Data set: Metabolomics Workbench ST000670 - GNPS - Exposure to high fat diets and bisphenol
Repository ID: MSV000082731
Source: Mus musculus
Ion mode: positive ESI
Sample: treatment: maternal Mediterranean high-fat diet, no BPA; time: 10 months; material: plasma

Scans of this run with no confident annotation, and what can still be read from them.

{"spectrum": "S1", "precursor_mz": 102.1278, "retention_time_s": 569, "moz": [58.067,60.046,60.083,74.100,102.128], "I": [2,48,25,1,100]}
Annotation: Tentative composition C6H16N+.

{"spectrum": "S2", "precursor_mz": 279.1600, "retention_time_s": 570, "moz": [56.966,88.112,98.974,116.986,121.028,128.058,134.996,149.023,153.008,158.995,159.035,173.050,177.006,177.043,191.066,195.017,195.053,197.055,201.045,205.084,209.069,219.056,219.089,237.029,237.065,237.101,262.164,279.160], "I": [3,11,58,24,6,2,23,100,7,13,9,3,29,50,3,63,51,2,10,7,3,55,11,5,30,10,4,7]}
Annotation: Likely formula C16H22O4 ([M+H]+, ion C16H23O4+). Much of the strong signal is not assigned to this ion.

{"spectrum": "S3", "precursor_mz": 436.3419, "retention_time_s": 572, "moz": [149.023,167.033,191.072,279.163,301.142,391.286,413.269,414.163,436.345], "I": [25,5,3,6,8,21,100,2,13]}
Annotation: Ion formula C26H46NO4+; adduct and structure open. This scan alone may not settle the call. Much of the strong signal is not assigned to this ion.

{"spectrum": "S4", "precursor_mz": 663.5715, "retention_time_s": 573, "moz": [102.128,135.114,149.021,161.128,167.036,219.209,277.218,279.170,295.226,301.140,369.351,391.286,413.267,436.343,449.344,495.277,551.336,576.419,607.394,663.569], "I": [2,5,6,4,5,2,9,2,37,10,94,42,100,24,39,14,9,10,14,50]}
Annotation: Ion formula C45H75O3+; adduct and structure open. This scan alone may not settle the call.

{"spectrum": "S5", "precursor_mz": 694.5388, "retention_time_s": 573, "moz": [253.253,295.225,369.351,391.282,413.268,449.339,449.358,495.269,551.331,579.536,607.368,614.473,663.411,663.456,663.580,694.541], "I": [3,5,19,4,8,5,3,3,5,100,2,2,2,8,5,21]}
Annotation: Ion formula C37H77NO8P+; adduct and structure open.

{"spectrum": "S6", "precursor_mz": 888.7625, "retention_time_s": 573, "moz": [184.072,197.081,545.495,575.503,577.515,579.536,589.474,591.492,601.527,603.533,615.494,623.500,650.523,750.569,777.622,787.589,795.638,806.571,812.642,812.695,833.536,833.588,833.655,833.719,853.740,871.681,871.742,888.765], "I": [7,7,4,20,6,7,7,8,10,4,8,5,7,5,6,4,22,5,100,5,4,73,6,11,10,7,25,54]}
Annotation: Tentative composition C55H102NO7+. This scan alone may not settle the call.

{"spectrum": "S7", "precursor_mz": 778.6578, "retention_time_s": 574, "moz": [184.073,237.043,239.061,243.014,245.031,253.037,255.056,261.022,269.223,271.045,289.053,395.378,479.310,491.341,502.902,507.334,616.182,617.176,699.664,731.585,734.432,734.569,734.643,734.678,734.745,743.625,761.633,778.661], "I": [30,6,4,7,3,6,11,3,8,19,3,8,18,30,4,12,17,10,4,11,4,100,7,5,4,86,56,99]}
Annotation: Neutral losses: NH3 to 761.633, H2O + NH3 to 743.625. No confident formula. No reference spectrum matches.

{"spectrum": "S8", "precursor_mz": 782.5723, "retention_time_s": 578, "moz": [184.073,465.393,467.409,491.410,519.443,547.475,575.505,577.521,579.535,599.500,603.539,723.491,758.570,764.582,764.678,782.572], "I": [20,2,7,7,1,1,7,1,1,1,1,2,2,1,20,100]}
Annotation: Tentative composition C44H81NO8P+. Likely class: Glycerophospholipids. Estimated probability 0.89.
Annotated peaks: 782.572 C44H81NO8P+ (precursor) | 723.491 C41H72O8P+ (loss of C3H9N) | 575.505 C37H67O4+ | 491.410 C31H55O4+ | 467.409 C29H55O4+ | 465.393 C29H53O4+ | 184.073 C5H15NO4P+

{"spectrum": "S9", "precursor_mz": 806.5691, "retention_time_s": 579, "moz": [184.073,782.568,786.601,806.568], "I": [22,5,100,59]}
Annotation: Ion formula C44H82NNaO8P+; adduct and structure open. This ion alone may not settle the call. Much of the strong signal is not assigned to this ion.

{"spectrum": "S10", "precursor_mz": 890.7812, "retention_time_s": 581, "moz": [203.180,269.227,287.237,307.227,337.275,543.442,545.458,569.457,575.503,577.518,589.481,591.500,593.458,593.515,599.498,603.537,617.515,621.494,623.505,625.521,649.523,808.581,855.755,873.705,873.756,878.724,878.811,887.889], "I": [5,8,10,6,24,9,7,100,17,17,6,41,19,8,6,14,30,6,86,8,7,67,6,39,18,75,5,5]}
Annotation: Tentative composition C55H104NO7+.

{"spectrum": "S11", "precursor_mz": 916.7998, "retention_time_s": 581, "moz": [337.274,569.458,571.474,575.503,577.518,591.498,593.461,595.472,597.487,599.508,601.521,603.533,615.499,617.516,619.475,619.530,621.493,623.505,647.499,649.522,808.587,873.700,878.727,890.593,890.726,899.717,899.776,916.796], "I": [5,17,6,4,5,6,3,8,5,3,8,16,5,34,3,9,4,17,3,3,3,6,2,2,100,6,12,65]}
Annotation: Tentative composition C57H106NO7+.

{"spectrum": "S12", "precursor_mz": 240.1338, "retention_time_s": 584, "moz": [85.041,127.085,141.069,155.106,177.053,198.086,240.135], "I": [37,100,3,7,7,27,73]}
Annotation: Neutral losses: C3H6 to 198.086. By mass alone: 85.041 C3H5N2O+. No confident formula. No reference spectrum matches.

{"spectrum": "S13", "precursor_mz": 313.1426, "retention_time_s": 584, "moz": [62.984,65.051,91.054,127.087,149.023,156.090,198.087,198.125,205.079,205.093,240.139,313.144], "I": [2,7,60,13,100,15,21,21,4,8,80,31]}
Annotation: [M+H]+ of C19H20O4; a weak lead is Benzyl butyl phthalate, CCCCOC(=O)c1ccccc1C(=O)OCc1ccccc1 or something close to it. Likely class: Benzene and substituted derivatives. Estimated probability 0.62.
Annotated peaks: 313.144 C19H21O4+ (precursor) | 149.023 C8H5O3+ (loss of C11H16O) | 91.054 C7H7+
Candidates for C19H20O4 [M+H]+, with the chance of each: Benzyl butyl phthalate, CCCCOC(=O)c1ccccc1C(=O)OCc1ccccc1 0.62 | none of these 0.38

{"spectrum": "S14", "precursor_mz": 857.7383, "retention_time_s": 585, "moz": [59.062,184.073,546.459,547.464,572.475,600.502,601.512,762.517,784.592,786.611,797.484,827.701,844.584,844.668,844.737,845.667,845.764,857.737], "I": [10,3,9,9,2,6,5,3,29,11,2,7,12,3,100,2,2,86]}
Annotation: Tentative composition C53H97N2O6+. This ion alone may not settle the call. Much of the strong signal is not assigned to this ion.

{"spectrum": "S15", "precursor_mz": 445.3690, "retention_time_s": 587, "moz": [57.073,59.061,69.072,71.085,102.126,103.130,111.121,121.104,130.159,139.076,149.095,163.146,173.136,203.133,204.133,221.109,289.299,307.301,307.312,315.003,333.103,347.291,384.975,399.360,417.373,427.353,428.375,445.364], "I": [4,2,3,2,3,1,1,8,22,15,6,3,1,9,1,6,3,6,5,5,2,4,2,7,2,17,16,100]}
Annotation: By mass alone: 130.159 C8H20N+, 71.085 C5H11+, 59.061 C2H7N2+. No confident formula. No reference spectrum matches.

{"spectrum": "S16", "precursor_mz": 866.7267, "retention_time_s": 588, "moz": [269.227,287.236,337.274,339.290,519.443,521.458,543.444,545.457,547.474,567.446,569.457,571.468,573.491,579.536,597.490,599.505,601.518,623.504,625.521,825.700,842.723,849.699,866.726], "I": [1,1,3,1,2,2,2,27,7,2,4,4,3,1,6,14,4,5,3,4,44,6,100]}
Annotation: Ion formula C55H96NO6+; adduct and structure open. Likely class: Glycerolipids. Estimated probability 0.99.
Annotated peaks: 866.726 C55H96NO6+ (precursor) | 849.699 C55H93O6+ (loss of NH3) | 825.700 C53H93O6+ (loss of C2H3N) | 625.521 C41H69O4+ | 623.504 C41H67O4+ | 601.518 C39H69O4+ | 599.505 C39H67O4+ | 597.490 C39H65O4+ | 571.468 C37H63O4+ | 569.457 C37H61O4+ | 547.474 C35H63O4+ | 545.457 C35H61O4+ | 521.458 C33H61O4+ | 337.274 C21H37O3+

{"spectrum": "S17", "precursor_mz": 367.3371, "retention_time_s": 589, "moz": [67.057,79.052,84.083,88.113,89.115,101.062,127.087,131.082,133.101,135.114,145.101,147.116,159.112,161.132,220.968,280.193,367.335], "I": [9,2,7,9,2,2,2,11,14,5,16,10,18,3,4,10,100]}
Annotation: Ion formula C27H43+; adduct and structure open. This scan alone may not settle the call.

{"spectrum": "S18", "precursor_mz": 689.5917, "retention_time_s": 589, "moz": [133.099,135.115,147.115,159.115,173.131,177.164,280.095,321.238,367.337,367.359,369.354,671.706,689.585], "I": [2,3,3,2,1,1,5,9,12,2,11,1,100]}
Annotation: Tentative composition C47H77O3+. This ion alone may not settle the call. Estimated probability 0.74.
Annotated peaks: 689.585 C47H77O3+ (precursor) | 369.354 C27H45+ | 367.359 C24H47O2+ | 367.337 C27H43+ | 177.164 C13H21+

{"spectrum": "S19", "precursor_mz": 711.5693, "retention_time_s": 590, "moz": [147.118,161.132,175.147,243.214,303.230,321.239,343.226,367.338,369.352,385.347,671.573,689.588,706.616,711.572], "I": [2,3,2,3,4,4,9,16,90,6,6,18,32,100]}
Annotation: Likely the lipid CE 20:4;O (C47H76O3, [M+Na]+). Estimated probability 0.82.
Annotated peaks: 711.572 C47H76NaO3+ (precursor) | 367.338 C27H43+ | 321.239 C18H34NaO3+
